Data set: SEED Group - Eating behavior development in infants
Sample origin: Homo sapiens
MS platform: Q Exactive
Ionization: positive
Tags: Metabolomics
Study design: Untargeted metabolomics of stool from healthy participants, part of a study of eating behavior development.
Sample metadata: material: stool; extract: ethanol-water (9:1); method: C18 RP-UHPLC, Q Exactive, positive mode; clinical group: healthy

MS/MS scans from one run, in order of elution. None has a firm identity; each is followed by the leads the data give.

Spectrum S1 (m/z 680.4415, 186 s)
[87.0441, 14](C4H7O2+) [89.0597, 100](C4H9O2+) [131.0703, 5](C6H11O3+) [133.0858, 59] [177.1120, 14](C8H17O4+)
Ion C30H66NO15+, likely [M+NH4]+ of C30H62O15; structure open. Class: Organooxygen compounds.
Candidates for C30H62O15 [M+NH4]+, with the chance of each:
- CCOCCOCCOCCOCCOCCOCCOCCOCCOCCOCCOCCOCCOCCOCCO: 0.43
- OCCOCCOCCOCCOCCOCCOCCCCOCCOCCOCCOCCOCCOCCOCCO: 0.17
- not listed: 0.40

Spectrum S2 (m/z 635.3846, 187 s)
[87.0441, 16](C4H7O2+) [89.0597, 100](C4H9O2+ (*CCOCCO)) [133.0858, 49] [177.1120, 9](C8H17O4+ (*CCOCCOCCOCCO))
Likely HO-PEG14-OH, OCCOCCOCCOCCOCCOCCOCCOCCOCCOCCOCCOCCOCCOCCO (C28H58O15, [M+H]+). Class: Organooxygen compounds.
Candidates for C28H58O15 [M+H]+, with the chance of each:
- HO-PEG14-OH, OCCOCCOCCOCCOCCOCCOCCOCCOCCOCCOCCOCCOCCOCCO: 0.83
- not listed: 0.17

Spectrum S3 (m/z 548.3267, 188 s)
[59.0495, 8](C3H7O+) [73.0286, 100](C3H5O2+) [87.0440, 19](C4H7O2+) [89.0597, 98](C4H9O2+) [103.0389, 6](C4H7O3+) [103.0752, 5](C5H11O2+) [117.0545, 15](C5H9O3+) [133.0858, 55] [177.1120, 13](C8H17O4+) [205.1068, 7](C9H17O5+)
Ion C23H50NO13+, likely [M+NH4]+ of C23H46O13; structure open. Class: Carboxylic acids and derivatives.
Candidates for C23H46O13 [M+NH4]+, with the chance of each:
- O=COCCOCCOCCOCCOCCOCCOCCOCCOCCOCCOCCO (in silico): 0.20
- not listed: 0.80

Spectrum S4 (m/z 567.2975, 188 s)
[63.0812, 1] [63.9911, 1] [71.0496, 1](C4H7O+) [87.0443, 3](C4H7O2+) [89.0597, 10](C4H9O2+) [105.0706, 1](C8H9+) [111.0432, 1](C6H7O2+) [133.0856, 5] [177.1139, 1] [233.0697, 1] [383.7065, 1] [545.2288, 9] [567.3020, 100](C24H48NaO13+ (precursor))
Ion C24H48NaO13+, likely [M+Na]+ of C24H48O13; structure open. This ion alone may not settle the call.

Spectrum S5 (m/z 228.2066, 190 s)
[55.0547, 30](C4H7+) [57.0703, 9](C4H9+) [67.0545, 9](C5H7+) [69.0336, 8](C4H5O+) [69.0701, 12](C5H9+) [72.0810, 75](C4H10N+) [79.0545, 10](C6H7+) [81.0698, 11](C6H9+) [83.0856, 29](C6H11+) [84.9596, 9] [93.0700, 11](C7H9+) [97.1011, 92](C7H13+) [107.0855, 25](C8H11+) [111.0803, 9](C7H11O+) [125.0960, 100](C8H13O+) [126.0990, 7] [135.0804, 11] [143.1066, 5] [153.0911, 10] [156.1383, 37](C9H18NO+ (C3H8N2 lost)) [171.0326, 13] [171.1006, 8] [183.1491, 35](C10H19N2O+ (C2H7N lost)) [189.0431, 12] [189.1119, 50] [208.0848, 10] [209.0481, 12] [210.1120, 10]
Composition C12H26N3O+; not identified further. A better scan would help confirm this.

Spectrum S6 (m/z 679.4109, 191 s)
[87.0440, 18](C4H7O2+) [89.0596, 100](C4H9O2+ (*CCOCCO)) [131.0702, 5](C6H11O3+) [133.0858, 48] [177.1120, 9](C8H17O4+ (*CCOCCOCCOCCO))
Likely HO-PEG15-OH, OCCOCCOCCOCCOCCOCCOCCOCCOCCOCCOCCOCCOCCOCCOCCO (C30H62O16, [M+H]+). Class: Organooxygen compounds.
Candidates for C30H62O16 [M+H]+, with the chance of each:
- HO-PEG15-OH, OCCOCCOCCOCCOCCOCCOCCOCCOCCOCCOCCOCCOCCOCCOCCO: 0.86
- not listed: 0.14

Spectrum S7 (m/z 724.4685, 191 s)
[87.0440, 19](C4H7O2+) [89.0597, 100](C4H9O2+) [103.0389, 7](C4H7O3+) [131.0701, 6](C6H11O3+) [133.0858, 61] [177.1120, 14](C8H17O4+)
Tentative composition C32H70NO16+.
Candidates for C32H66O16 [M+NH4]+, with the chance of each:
- OCCOCCOCCOCCOCCOCCOCCOCCCCOCCOCCOCCOCCOCCOCCOCCO (in silico): 0.11
- CCOCCOCCOCCOCCOCCOCCOCCOCCOCCOCCOCCOCCOCCOCCOCCO: 0.04
- not listed: 0.85

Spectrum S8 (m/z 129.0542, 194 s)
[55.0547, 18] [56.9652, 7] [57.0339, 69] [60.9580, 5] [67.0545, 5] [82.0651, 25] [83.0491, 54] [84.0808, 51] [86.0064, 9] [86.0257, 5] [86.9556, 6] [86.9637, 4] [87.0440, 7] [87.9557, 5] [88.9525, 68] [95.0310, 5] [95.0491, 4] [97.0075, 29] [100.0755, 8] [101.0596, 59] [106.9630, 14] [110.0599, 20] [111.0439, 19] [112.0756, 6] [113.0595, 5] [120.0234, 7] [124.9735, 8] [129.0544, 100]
Mass differences fit H2O to 111.0439, CO to 101.0596, CH2O2 to 83.0491, C2H2O3 to 55.0547. By mass alone: 87.0440 C4H7O2+, 83.0491 C5H7O+, 67.0545 C5H7+, 57.0339 C3H5O+, 55.0547 C4H7+.

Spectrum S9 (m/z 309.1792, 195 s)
[55.0547, 16](C4H7+) [83.0856, 43](C6H11+) [89.0597, 5] [93.0698, 4](C7H9+) [126.0912, 100](C7H12NO+) [138.0916, 4](C8H12NO+) [166.0862, 39](C9H12NO2+) [184.0960, 7](C9H14NO3+) [202.1154, 6] [263.1749, 8](C15H23N2O2+ (CH2O2 lost)) [286.9325, 6] [291.1697, 50](C16H23N2O3+ (H2O lost)) [292.1707, 4] [309.1802, 21](C16H25N2O4+ (precursor))
Tentative composition C16H25N2O4+. A better scan would help confirm this.

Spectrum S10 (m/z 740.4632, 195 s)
[87.0440, 19](C4H7O2+) [89.0596, 100](C4H9O2+ (*CCOCCO)) [131.0702, 5](C6H11O3+) [133.0858, 54] [177.1119, 13](C8H17O4+ (*CCOCCOCCOCCO))
Likely HO-PEG16-OH, OCCOCCOCCOCCOCCOCCOCCOCCOCCOCCOCCOCCOCCOCCOCCOCCO (C32H66O17, [M+NH4]+). Class: Organooxygen compounds.
Candidates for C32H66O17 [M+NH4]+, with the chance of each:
- HO-PEG16-OH, OCCOCCOCCOCCOCCOCCOCCOCCOCCOCCOCCOCCOCCOCCOCCOCCO: 0.84
- not listed: 0.16

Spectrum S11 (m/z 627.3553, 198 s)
[53.0068, 3] [83.0493, 4](C5H7O+) [87.0440, 28](C4H7O2+) [89.0598, 60](C4H9O2+) [92.0981, 4] [133.0856, 23] [163.0279, 5] [204.0844, 6] [314.1501, 5] [321.1232, 6] [395.4160, 5] [627.3547, 100](C27H56NaO14+ (precursor))
Tentatively COCCOCCOCCOCCOCCOCCOCCOCCOCCOCCOCCOCCOCCO (C27H56O14, [M+Na]+). Class: Organooxygen compounds. This ion alone may not settle the call.

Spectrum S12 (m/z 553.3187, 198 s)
[59.0496, 3](C3H7O+) [86.0967, 2] [87.0441, 20](C4H7O2+) [89.0597, 39](C4H9O2+) [131.0696, 3](C6H11O3+) [133.0857, 16] [166.0320, 55] [167.0013, 6] [177.1125, 6](C8H17O4+) [227.2001, 11](C14H27O2+) [553.3202, 100](C24H50NaO12+ (precursor))
Ion C24H50NaO12+, likely [M+Na]+ of C24H50O12; structure open. Class: Organooxygen compounds. This ion alone may not settle the call.

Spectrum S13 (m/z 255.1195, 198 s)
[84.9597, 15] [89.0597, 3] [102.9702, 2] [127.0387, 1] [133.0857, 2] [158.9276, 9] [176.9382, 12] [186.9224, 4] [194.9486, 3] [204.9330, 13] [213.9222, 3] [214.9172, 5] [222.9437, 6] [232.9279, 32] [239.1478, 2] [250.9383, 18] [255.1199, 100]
Reads as inorganic or metal-containing ion.

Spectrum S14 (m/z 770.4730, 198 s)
[59.0495, 10](C3H7O+) [87.0440, 95](C4H7O2+) [89.0596, 100](C4H9O2+) [103.0388, 5](C4H7O3+) [103.0753, 11](C5H11O2+) [113.0596, 4](C6H9O2+) [131.0701, 26](C6H11O3+) [133.0858, 65] [175.0963, 16](C8H15O4+) [177.1120, 16](C8H17O4+) [219.1227, 4](C10H19O5+) [447.3475, 5]
Tentative composition C33H72NO18+.

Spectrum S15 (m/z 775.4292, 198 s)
[55.0545, 4](C4H7+) [67.0545, 7](C5H7+) [79.0542, 18](C6H7+) [81.0335, 30](C5H5O+) [81.0699, 7](C6H9+) [83.0492, 14](C5H7O+) [87.0438, 4](C4H7O2+) [89.0596, 18](C4H9O2+) [91.0542, 13](C7H7+) [93.0697, 6](C7H9+) [95.0489, 14](C6H7O+) [95.0853, 6](C7H11+) [97.0647, 4](C6H9O+) [105.0696, 17](C8H9+) [107.0490, 6](C7H7O+) [109.0648, 5](C7H9O+) [117.0694, 5](C9H9+) [123.0801, 4](C8H11O+) [131.0854, 16](C10H11+) [133.0858, 5] [135.0804, 5](C9H11O+) [137.0598, 4](C8H9O2+) [145.1016, 6](C11H13+) [159.1172, 5](C12H15+) [180.1013, 4] [189.9404, 4] [313.2678, 4] [775.4304, 100](C33H68NaO18+ (precursor))
Tentative composition C33H68NaO18+. This ion alone may not settle the call.

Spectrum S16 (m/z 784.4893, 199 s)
[87.0440, 21](C4H7O2+) [89.0596, 100](C4H9O2+ (*CCOCCO)) [131.0701, 6](C6H11O3+) [133.0858, 55] [177.1119, 12](C8H17O4+ (*CCOCCOCCOCCO))
Likely HO-PEG17-OH, OCCOCCOCCOCCOCCOCCOCCOCCOCCOCCOCCOCCOCCOCCOCCOCCOCCO (C34H70O18, [M+NH4]+). Class: Organooxygen compounds.
Candidates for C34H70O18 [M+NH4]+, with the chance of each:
- HO-PEG17-OH, OCCOCCOCCOCCOCCOCCOCCOCCOCCOCCOCCOCCOCCOCCOCCOCCOCCO: 0.87
- not listed: 0.13

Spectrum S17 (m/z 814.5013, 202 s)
[59.0495, 10](C3H7O+) [87.0440, 100](C4H7O2+) [89.0596, 98](C4H9O2+) [103.0388, 5](C4H7O3+) [103.0752, 11](C5H11O2+) [131.0702, 27](C6H11O3+) [133.0858, 62] [175.0963, 16](C8H15O4+) [177.1119, 15](C8H17O4+) [447.3470, 5](C28H47O4+)
Ion C35H76NO19+, likely [M+NH4]+ of C35H72O19; structure open. A better scan would help confirm this.
Candidates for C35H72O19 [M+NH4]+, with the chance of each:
- OCCOCCOCCOCCOCCOCCOCCOCCOCCOCCOCCOCCOCCOCCOCCOCCOCC(O)CO (in silico): 0.06
- OCCOCCOCCOCCOCC(COCCOCCOCCO)(COCCOCCOCCOCCO)COCCOCCOCCOCCO: 0.04
- not listed: 0.90

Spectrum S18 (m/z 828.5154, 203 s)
[87.0440, 25](C4H7O2+) [89.0596, 100](C4H9O2+ (*CCOCCO)) [131.0701, 6](C6H11O3+) [133.0858, 52] [177.1119, 12](C8H17O4+ (*CCOCCOCCOCCO))
Likely OCCOCCOCCOCCOCCOCCOCCOCCOCCOCCOCCOCCOCCOCCOCCOCCOCCOCCO (C36H74O19, [M+NH4]+). Class: Organooxygen compounds.
Candidates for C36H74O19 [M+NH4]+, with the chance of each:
- OCCOCCOCCOCCOCCOCCOCCOCCOCCOCCOCCOCCOCCOCCOCCOCCOCCOCCO: 0.70
- not listed: 0.30

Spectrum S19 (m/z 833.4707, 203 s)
[51.0437, 3] [67.0543, 3](C5H7+) [73.9814, 3] [79.0543, 12](C6H7+) [81.0335, 13](C5H5O+) [83.0490, 4](C5H7O+) [91.0540, 3](C7H7+) [95.0493, 4](C6H7O+) [95.0857, 5](C7H11+) [105.0696, 4](C8H9+) [119.0841, 3] [133.0850, 4] [823.3227, 4] [833.4730, 100](C36H74NaO19+ (precursor))
Tentatively OCCOCCOCCOCCOCCOCCOCCOCCOCCOCCOCCOCCOCCOCCOCCOCCOCCOCCO (C36H74O19, [M+Na]+). Class: Organooxygen compounds. This ion alone may not settle the call.
